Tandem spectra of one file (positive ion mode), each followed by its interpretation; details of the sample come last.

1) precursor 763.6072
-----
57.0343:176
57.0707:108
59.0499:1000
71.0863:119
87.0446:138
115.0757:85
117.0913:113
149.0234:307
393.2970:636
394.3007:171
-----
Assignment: By mass alone: 117.0913 C6H13O2+, 115.0757 C6H11O2+, 87.0446 C4H7O2+, 71.0863 C5H11+, 59.0499 C3H7O+, 57.0707 C4H9+. Elutes at 2579 s.

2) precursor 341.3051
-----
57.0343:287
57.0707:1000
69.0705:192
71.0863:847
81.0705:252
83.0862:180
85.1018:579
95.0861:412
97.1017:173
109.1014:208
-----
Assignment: By mass alone: 109.1014 C8H13+, 97.1017 C7H13+, 95.0861 C7H11+, 85.1018 C6H13+, 83.0862 C6H11+, 81.0705 C6H9+, 71.0863 C5H11+, 69.0705 C5H9+, 57.0343 C3H5O+. Elutes at 2581 s.

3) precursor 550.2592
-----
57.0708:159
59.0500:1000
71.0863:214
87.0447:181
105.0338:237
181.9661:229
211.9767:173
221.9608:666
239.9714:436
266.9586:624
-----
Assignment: By mass alone: 87.0447 C4H7O2+, 71.0863 C5H11+, 59.0500 C3H7O+. Elutes at 2583 s.

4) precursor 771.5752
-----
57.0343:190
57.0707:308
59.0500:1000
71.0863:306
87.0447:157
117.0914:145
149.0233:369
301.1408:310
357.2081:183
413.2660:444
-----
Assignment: By mass alone: 117.0914 C6H13O2+, 87.0447 C4H7O2+, 71.0863 C5H11+, 59.0500 C3H7O+. Elutes at 2583 s.

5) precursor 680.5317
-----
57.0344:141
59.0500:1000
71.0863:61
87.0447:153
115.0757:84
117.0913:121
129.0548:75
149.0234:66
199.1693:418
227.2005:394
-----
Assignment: By mass alone: 129.0548 C6H9O3+, 117.0913 C6H13O2+, 115.0757 C6H11O2+, 87.0447 C4H7O2+, 71.0863 C5H11+, 59.0500 C3H7O+. Elutes at 2583 s.

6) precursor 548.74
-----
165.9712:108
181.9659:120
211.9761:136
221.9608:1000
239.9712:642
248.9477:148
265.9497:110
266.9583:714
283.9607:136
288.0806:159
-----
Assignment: No confident match or formula. Elutes at 2583 s.

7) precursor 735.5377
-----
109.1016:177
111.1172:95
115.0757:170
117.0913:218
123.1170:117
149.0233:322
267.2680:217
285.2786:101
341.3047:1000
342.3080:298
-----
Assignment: By mass alone: 123.1170 C9H15+, 117.0913 C6H13O2+, 115.0757 C6H11O2+, 111.1172 C8H15+, 109.1016 C8H13+. Elutes at 2583 s.

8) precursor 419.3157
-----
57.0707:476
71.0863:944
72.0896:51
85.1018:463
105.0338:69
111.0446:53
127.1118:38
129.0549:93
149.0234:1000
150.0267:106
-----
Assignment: By mass alone: 129.0549 C6H9O3+, 111.0446 C6H7O2+, 85.1018 C6H13+, 71.0863 C5H11+. Elutes at 2584 s.

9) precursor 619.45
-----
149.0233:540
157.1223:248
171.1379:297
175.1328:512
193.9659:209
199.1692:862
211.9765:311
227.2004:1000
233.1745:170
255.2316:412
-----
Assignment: Unassigned. Elutes at 2584 s.

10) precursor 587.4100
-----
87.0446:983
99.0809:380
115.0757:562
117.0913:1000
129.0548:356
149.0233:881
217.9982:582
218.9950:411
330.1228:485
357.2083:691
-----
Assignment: By mass alone: 117.0913 C6H13O2+, 115.0757 C6H11O2+, 99.0809 C6H11O+, 87.0446 C4H7O2+. Elutes at 2585 s.

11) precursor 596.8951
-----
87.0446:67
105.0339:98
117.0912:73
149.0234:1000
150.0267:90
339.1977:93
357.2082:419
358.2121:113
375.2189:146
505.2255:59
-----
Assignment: By mass alone: 117.0912 C6H13O2+, 87.0446 C4H7O2+. Elutes at 2588 s.

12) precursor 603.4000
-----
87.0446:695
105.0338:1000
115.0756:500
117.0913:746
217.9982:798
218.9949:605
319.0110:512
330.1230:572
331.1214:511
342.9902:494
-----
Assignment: By mass alone: 117.0913 C6H13O2+, 115.0756 C6H11O2+, 87.0446 C4H7O2+. Elutes at 2588 s.

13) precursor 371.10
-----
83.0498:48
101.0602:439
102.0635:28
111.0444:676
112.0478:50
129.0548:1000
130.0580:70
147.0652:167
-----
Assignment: By mass alone: 129.0548 C6H9O3+, 111.0444 C6H7O2+, 101.0602 C5H9O2+. Elutes at 2589 s.

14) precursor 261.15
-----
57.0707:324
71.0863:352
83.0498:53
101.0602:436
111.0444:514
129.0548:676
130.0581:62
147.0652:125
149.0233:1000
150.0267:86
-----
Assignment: By mass alone: 111.0444 C6H7O2+, 101.0602 C5H9O2+, 83.0498 C5H7O+, 71.0863 C5H11+. Elutes at 2589 s.

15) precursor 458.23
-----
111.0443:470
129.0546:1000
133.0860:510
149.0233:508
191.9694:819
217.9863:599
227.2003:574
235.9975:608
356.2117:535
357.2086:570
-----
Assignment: By mass alone: 111.0443 C6H7O2+. Elutes at 2589 s.

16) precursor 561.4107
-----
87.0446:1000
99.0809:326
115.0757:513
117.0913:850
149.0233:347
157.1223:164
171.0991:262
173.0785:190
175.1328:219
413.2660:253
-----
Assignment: By mass alone: 117.0913 C6H13O2+, 115.0757 C6H11O2+, 99.0809 C6H11O+, 87.0446 C4H7O2+. Elutes at 2589 s.

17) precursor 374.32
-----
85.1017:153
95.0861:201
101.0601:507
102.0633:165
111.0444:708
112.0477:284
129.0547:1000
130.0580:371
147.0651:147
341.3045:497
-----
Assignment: By mass alone: 111.0444 C6H7O2+, 101.0601 C5H9O2+, 95.0861 C7H11+, 85.1017 C6H13+. Elutes at 2590 s.

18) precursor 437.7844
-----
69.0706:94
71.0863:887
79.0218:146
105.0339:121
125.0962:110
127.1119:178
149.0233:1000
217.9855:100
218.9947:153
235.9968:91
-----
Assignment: By mass alone: 127.1119 C8H15O+, 125.0962 C8H13O+, 71.0863 C5H11+, 69.0706 C5H9+. Elutes at 2591 s.

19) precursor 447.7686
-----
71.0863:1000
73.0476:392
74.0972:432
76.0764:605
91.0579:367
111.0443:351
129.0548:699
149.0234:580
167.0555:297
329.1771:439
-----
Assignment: By mass alone: 129.0548 C6H9O3+, 111.0443 C6H7O2+, 76.0764 C3H10NO+, 74.0972 C4H12N+, 71.0863 C5H11+. Elutes at 2591 s.

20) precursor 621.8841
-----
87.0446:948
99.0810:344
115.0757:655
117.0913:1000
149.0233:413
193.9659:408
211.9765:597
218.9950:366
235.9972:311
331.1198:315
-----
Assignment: By mass alone: 117.0913 C6H13O2+, 115.0757 C6H11O2+, 99.0810 C6H11O+, 87.0446 C4H7O2+. Elutes at 2592 s.

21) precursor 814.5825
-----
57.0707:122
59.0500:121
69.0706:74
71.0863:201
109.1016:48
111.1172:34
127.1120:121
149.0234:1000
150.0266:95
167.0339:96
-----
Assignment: By mass alone: 127.1120 C8H15O+, 71.0863 C5H11+, 69.0706 C5H9+, 59.0500 C3H7O+. Elutes at 2593 s.

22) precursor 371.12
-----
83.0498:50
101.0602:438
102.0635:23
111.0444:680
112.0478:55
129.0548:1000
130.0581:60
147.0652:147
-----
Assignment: By mass alone: 129.0548 C6H9O3+, 111.0444 C6H7O2+, 101.0602 C5H9O2+. Elutes at 2593 s.

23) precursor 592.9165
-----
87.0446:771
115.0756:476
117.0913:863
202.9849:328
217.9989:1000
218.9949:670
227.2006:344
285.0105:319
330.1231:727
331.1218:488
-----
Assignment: By mass alone: 117.0913 C6H13O2+, 115.0756 C6H11O2+, 87.0446 C4H7O2+. Elutes at 2594 s.

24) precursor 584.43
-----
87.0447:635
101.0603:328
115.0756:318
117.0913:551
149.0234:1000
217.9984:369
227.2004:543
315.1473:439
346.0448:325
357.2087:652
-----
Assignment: By mass alone: 117.0913 C6H13O2+, 115.0756 C6H11O2+, 101.0603 C5H9O2+, 87.0447 C4H7O2+. Elutes at 2594 s.

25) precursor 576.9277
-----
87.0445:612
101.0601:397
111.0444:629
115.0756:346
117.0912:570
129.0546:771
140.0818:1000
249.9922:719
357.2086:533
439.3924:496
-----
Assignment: By mass alone: 117.0912 C6H13O2+, 115.0756 C6H11O2+, 111.0444 C6H7O2+, 101.0601 C5H9O2+, 87.0445 C4H7O2+. Elutes at 2594 s.

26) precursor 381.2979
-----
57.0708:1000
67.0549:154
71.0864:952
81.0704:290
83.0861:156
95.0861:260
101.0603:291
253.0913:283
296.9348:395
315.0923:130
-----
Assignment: By mass alone: 101.0603 C5H9O2+, 95.0861 C7H11+, 83.0861 C6H11+, 81.0704 C6H9+, 71.0864 C5H11+, 67.0549 C5H7+. Elutes at 2595 s.

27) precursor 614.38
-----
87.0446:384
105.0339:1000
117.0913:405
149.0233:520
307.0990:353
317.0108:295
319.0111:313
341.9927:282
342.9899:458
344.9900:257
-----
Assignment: By mass alone: 117.0913 C6H13O2+, 87.0446 C4H7O2+. Elutes at 2596 s.

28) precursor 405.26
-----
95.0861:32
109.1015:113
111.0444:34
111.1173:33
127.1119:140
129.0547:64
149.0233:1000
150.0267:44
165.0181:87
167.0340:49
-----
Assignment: By mass alone: 127.1119 C8H15O+, 109.1015 C8H13+. Elutes at 2596 s.

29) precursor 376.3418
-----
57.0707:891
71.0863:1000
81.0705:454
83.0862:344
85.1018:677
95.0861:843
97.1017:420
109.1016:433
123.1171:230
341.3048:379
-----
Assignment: By mass alone: 123.1171 C9H15+, 109.1016 C8H13+, 97.1017 C7H13+, 95.0861 C7H11+, 85.1018 C6H13+, 83.0862 C6H11+, 81.0705 C6H9+, 71.0863 C5H11+. Elutes at 2599 s.

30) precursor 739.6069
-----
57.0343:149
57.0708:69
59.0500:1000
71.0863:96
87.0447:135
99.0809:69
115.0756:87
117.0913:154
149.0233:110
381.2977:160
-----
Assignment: By mass alone: 117.0913 C6H13O2+, 115.0756 C6H11O2+, 99.0809 C6H11O+, 87.0447 C4H7O2+, 71.0863 C5H11+, 59.0500 C3H7O+, 57.0343 C3H5O+. Elutes at 2601 s.

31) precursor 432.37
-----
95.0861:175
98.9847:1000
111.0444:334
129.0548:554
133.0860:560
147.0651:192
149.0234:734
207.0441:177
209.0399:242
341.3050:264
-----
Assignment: By mass alone: 129.0548 C6H9O3+, 111.0444 C6H7O2+, 95.0861 C7H11+. Elutes at 2602 s.

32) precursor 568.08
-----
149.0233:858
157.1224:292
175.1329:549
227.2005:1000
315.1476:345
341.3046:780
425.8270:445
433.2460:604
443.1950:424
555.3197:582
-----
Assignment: Not annotated. Elutes at 2602 s.

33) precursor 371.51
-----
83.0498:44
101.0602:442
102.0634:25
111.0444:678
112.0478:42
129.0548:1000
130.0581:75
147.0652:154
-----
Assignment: By mass alone: 129.0548 C6H9O3+, 111.0444 C6H7O2+, 101.0602 C5H9O2+. Elutes at 2603 s.

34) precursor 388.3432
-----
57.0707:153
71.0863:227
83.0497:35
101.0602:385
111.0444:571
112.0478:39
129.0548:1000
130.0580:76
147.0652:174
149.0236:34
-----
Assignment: By mass alone: 129.0548 C6H9O3+, 111.0444 C6H7O2+, 101.0602 C5H9O2+, 71.0863 C5H11+. Elutes at 2603 s.

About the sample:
Sample origin: Theonella swinhoei
Mass spectrometer: Q Exactive
Material: whole sponge
Strain: yellow chemotype
Dataset: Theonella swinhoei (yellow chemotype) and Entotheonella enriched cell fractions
